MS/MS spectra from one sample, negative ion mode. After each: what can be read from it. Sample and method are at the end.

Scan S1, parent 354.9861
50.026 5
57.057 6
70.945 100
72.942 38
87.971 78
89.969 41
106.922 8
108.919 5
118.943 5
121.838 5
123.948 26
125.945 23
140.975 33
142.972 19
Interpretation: Likely inorganic or metal-containing ion. Estimated probability 0.65.

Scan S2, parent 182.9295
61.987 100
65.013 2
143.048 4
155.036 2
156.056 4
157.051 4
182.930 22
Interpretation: Likely inorganic or metal-containing ion. Estimated probability 0.80.

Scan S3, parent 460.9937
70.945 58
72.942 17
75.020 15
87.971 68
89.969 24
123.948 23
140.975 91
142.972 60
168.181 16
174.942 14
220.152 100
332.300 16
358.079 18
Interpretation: Likely inorganic or metal-containing ion. Estimated probability 0.65.

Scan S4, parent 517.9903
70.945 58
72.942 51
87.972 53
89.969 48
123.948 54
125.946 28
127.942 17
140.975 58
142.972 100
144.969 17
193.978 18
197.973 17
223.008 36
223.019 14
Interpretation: Likely inorganic or metal-containing ion. Estimated probability 0.65.

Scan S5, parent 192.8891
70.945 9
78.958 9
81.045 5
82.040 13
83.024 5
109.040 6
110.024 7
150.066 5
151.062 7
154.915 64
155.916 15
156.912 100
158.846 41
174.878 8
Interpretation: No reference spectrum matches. Formula: undetermined. Precursor loses HCl to 156.912.

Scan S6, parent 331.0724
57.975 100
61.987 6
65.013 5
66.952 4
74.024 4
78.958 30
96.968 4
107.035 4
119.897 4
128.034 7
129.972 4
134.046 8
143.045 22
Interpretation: Likely inorganic or metal-containing ion. Estimated probability 0.65.

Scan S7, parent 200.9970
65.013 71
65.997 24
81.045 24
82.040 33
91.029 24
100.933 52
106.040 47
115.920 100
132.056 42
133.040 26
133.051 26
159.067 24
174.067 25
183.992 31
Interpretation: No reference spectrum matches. Formula: undetermined.

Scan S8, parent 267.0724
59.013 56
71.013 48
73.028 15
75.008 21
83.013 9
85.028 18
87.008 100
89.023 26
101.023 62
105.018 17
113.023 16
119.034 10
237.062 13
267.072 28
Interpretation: Best ion formula, uncertain: C9H15O9-. This spectrum alone may not be enough to confirm it.
